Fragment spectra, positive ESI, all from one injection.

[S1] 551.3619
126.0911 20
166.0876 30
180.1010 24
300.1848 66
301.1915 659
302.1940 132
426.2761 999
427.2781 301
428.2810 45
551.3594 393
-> Best ion formula, uncertain: C32H47N4O4+. (p = 0.50). Retention time: 227 s.
Peak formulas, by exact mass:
  551.3594 C32H47N4O4+ (precursor)
  426.2761 C25H36N3O3+
  301.1915 C18H25N2O2+

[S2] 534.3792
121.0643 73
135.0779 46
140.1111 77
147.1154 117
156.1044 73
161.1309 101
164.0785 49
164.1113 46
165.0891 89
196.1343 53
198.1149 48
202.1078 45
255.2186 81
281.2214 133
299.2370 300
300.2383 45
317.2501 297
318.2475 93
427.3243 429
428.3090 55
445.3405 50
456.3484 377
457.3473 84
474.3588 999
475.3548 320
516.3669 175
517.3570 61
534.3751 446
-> Best ion formula, uncertain: C31H52NO6+. This scan alone may not settle the call. (p = 0.70). Retention time: 230 s.
Peak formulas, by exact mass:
  534.3751 C31H52NO6+ (precursor)
  516.3669 C31H50NO5+ (H2O lost)
  474.3588 C29H48NO4+ (C2H4O2 lost)
  456.3484 C29H46NO3+ (C2H6O3 lost)
  299.2370 C21H31O+
  202.1078 C9H16NO4+
  196.1343 C11H18NO2+
  121.0643 C8H9O+

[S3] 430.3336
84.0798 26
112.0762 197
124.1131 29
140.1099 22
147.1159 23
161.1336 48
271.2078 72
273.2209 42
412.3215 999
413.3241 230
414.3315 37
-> Ion C27H44NO3+, likely [M+H]+ of C27H43NO3; structure open. This scan alone may not settle the call. (p = 0.78). Retention time: 236 s.
Peak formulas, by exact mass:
  412.3215 C27H42NO2+ (H2O lost)
  273.2209 C19H29O+
  161.1336 C12H17+
  112.0762 C6H10NO+

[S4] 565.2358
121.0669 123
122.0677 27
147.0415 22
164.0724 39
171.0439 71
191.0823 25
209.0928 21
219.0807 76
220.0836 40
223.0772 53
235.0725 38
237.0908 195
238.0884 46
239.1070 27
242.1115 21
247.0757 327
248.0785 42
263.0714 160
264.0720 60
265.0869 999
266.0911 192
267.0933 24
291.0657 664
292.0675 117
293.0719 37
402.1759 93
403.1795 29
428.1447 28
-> [M+H]+ of C34H32N2O6; a weak lead is O=C(C=Cc1ccc2c(c1)C(C(=O)NCCc1ccc(O)cc1)C(c1ccc(O)cc1)O2)NCCc1ccc(O)cc1 or something close to it. Likely class: 2-arylbenzofuran flavonoids. (p = 0.53). Retention time: 240 s.
Peak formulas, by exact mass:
  291.0657 C18H11O4+
  265.0869 C17H13O3+
  263.0714 C17H11O3+
  247.0757 C17H11O2+
  237.0908 C16H13O2+
  219.0807 C16H11O+
  171.0439 C11H7O2+
Chance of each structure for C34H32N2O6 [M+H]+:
  O=C(C=Cc1ccc2c(c1)C(C(=O)NCCc1ccc(O)cc1)C(c1ccc(O)cc1)O2)NCCc1ccc(O)cc1 (0.44)
  none of these (0.56)

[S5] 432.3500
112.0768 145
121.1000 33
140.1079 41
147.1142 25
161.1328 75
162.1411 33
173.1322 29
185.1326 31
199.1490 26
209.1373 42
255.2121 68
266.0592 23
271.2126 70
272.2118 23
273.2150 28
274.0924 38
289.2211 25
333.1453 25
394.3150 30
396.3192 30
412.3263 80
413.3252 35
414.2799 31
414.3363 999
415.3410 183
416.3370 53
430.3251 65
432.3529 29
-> Ion C27H46NO3+, likely [M+H]+ of C27H45NO3; structure open. This scan alone may not settle the call. (p = 0.77). Retention time: 240 s.
Peak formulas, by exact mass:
  414.3363 C27H44NO2+ (H2O lost)
  255.2121 C19H27+
  161.1328 C12H17+
  140.1079 C8H14NO+
  112.0768 C6H10NO+
Chance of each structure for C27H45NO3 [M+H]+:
  CC1CNC2C(C)C3C(CC4C5CCC6CC(O)CCC6(C)C5CCC43C)OC2(O)C1 (0.25)
  CC1CNC2(CC1O)OC1CC3C4CCC5CC(O)CCC5(C)C4CCC3(C)C1C2C (0.04)
  none of these (0.71)

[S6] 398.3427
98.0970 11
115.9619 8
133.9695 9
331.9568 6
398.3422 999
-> [M+H]+ of C27H43NO; a weak lead is Solanidine, CC1CCC2C(C)C3C(CC4C5CC=C6CC(O)CCC6(C)C5CCC43C)N2C1 or something close to it. Retention time: 264 s.

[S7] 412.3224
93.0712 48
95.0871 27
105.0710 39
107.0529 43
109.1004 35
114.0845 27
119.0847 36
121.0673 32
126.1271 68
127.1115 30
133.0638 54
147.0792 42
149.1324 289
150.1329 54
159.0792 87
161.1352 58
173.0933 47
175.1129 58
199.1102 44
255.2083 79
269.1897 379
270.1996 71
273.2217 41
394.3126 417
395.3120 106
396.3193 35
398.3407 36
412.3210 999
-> Ion formula C27H42NO2+; adduct and structure open. This scan alone may not settle the call. (p = 0.97). Retention time: 269 s.
Peak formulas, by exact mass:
  412.3210 C27H42NO2+ (precursor)
  394.3126 C27H40NO+ (H2O lost)
  273.2217 C19H29O+
  269.1897 C19H25O+
  175.1129 C12H15O+
  149.1324 C11H17+
  127.1115 C8H15O+
  126.1271 C8H16N+
  119.0847 C9H11+
  109.1004 C8H13+

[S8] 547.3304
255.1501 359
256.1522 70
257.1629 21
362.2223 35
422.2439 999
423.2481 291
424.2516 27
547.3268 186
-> Ion C32H43N4O4+, likely [M+H]+ of C32H42N4O4; structure open. Likely class: Tetrapyrroles and derivatives. (p = 0.80). Retention time: 275 s.
Peak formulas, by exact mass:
  547.3268 C32H43N4O4+ (precursor)
  422.2439 C25H32N3O3+
  255.1501 C16H19N2O+

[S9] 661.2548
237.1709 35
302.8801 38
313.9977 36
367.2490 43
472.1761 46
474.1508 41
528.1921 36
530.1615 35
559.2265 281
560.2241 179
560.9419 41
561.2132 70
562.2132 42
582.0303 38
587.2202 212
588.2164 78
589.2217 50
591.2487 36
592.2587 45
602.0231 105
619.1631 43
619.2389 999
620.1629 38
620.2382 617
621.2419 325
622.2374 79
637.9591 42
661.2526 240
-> No confident match or formula. Retention time: 281 s.

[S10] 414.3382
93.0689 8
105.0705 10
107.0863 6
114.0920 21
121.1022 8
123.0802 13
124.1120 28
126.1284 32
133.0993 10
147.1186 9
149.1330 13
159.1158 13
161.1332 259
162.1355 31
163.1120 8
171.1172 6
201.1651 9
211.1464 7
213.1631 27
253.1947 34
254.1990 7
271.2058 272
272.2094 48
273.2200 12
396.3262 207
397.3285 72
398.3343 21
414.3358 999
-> [M+H]+ of C27H43NO2; best candidate, uncertain: Solasodine, CC1CCC2(NC1)OC1CC3C4CC=C5CC(O)CCC5(C)C4CCC3(C)C1C2C. Likely class: Steroids and steroid derivatives. (p = 0.60). Retention time: 283 s.
Peak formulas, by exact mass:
  414.3358 C27H44NO2+ (precursor)
  396.3262 C27H42NO+ (H2O lost)
  271.2058 C19H27O+
  253.1947 C19H25+
  213.1631 C16H21+
  161.1332 C12H17+
  149.1330 C11H17+
  126.1284 C8H16N+
  124.1120 C8H14N+
  123.0802 C8H11O+
  114.0920 C6H12NO+
Chance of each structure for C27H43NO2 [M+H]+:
  Solasodine, CC1CCC2(NC1)OC1CC3C4CC=C5CC(O)CCC5(C)C4CCC3(C)C1C2C (0.60)
  CC1CCC2(NC1)OC1CC3C4CCC5CCC=C(O)C5(C)C4CCC3(C)C1C2C (0.06)
  none of these (0.34)

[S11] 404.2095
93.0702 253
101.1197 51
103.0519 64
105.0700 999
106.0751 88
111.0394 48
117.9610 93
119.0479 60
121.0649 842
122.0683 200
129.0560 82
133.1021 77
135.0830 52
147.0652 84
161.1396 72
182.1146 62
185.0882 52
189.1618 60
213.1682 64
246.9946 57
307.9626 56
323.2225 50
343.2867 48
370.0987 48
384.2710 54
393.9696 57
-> Ion C22H30NO6+, likely [M+NH4]+ of C22H26O6; structure open. This scan alone may not settle the call. (p = 0.85). Retention time: 292 s.
Peak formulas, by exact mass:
  147.0652 C6H11O4+
  133.1021 C10H13+
  121.0649 C8H9O+
  105.0700 C8H9+
  93.0702 C7H9+
Chance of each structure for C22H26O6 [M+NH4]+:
  Cc1ccc(C2OC3COC(c4ccc(C)cc4)OC3C(C(O)CO)O2)cc1 (0.28)
  Cc1ccc(C2OCC(C3OC(c4ccc(C)cc4)OC3C(O)CO)O2)cc1 (0.09)
  Cc1ccc(C2OCC(C(O)C(O)C3COC(c4ccc(C)cc4)O3)O2)cc1 (0.08)
  Cc1ccc(COC2OC3COC(c4ccc(C)cc4)OC3C(O)C2O)cc1 (0.06)
  CC1(c2ccccc2)OC2COC(C)(c3ccccc3)OC2C(C(O)CO)O1 (0.04)
  none of these (0.45)

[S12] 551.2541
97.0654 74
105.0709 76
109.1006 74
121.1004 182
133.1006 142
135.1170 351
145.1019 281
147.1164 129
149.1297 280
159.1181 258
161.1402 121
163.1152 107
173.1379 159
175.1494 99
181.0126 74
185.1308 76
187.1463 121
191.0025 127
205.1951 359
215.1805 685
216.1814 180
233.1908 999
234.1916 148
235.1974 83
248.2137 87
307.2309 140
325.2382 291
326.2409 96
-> A weak lead: SQMG 16:3, C25H42O11S, [M+H]+. (p = 0.83). Retention time: 293 s.
Peak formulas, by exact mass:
  325.2382 C19H33O4+
  307.2309 C16H35O3S+
  233.1908 C16H25O+
  215.1805 C16H23+
  205.1951 C15H25+
  181.0126 C8H5O5+
  163.1152 C8H19OS+
  147.1164 C11H15+
  145.1019 C11H13+
  135.1170 C10H15+
  133.1006 C10H13+
  121.1004 C9H13+
  109.1006 C8H13+
  105.0709 C8H9+
  97.0654 C6H9O+

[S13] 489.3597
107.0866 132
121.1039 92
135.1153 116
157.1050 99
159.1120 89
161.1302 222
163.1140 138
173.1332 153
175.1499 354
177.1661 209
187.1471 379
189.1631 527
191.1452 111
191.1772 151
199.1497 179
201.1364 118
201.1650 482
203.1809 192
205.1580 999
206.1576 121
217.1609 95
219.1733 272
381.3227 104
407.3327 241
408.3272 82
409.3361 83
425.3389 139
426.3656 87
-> Best ion formula, uncertain: C30H49O5+. Another ion of the same compound would help confirm this. Retention time: 304 s.

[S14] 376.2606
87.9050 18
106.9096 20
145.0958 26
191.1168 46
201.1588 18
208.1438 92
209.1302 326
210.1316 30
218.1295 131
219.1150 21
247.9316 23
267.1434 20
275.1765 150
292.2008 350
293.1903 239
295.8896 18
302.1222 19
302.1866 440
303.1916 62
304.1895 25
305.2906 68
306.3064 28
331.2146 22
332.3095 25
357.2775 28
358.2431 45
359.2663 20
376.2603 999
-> [M+H]+ of C21H33N3O3; a weak lead is CC(C)(C)C(=O)Nc1cc(NC(=O)C(C)(C)C)cc(NC(=O)C(C)(C)C)c1 or something close to it. Likely class: Benzene and substituted derivatives. (p = 0.52). Retention time: 316 s.
Peak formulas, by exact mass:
  376.2603 C21H34N3O3+ (precursor)
  302.1866 C17H24N3O2+ (C4H10O lost)
  292.2008 C16H26N3O2+ (C5H8O lost)
  275.1765 C16H23N2O2+
  218.1295 C12H16N3O+
  208.1438 C11H18N3O+
Chance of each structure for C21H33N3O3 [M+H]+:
  CC(C)(C)C(=O)Nc1cc(NC(=O)C(C)(C)C)cc(NC(=O)C(C)(C)C)c1 (0.39)
  none of these (0.61)

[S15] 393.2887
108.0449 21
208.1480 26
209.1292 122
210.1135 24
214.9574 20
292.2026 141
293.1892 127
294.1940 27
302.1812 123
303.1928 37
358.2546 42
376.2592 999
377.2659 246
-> [M+NH4]+ of C21H33N3O3; a weak lead is CC(C)(C)C(=O)Nc1cc(NC(=O)C(C)(C)C)cc(NC(=O)C(C)(C)C)c1 or something close to it. Likely class: Benzene and substituted derivatives. (p = 0.52). Retention time: 316 s.
Peak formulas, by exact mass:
  377.2659 C21H35N3O3+•
  376.2592 C21H34N3O3+ (NH3 lost)
  293.1892 C19H23N3+•
  292.2026 C16H26N3O2+
  209.1292 C11H17N2O2+
Chance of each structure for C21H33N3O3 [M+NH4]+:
  CC(C)(C)C(=O)Nc1cc(NC(=O)C(C)(C)C)cc(NC(=O)C(C)(C)C)c1 (0.38)
  N-[3,5-bis(2-methylbutanoylamino)phenyl]-2-methylbutanamide, CCC(C)C(=O)Nc1cc(NC(=O)C(C)CC)cc(NC(=O)C(C)CC)c1 (0.05)
  none of these (0.57)

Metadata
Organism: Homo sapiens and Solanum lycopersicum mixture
MS platform: maXis
This injection: extract: 70/30 methanol/water, SPE Oasis HLB; material: mixture of human serum (NIST SRM 1950), human fecal extracts and tomato seedling extract; serum percent: 0
Title: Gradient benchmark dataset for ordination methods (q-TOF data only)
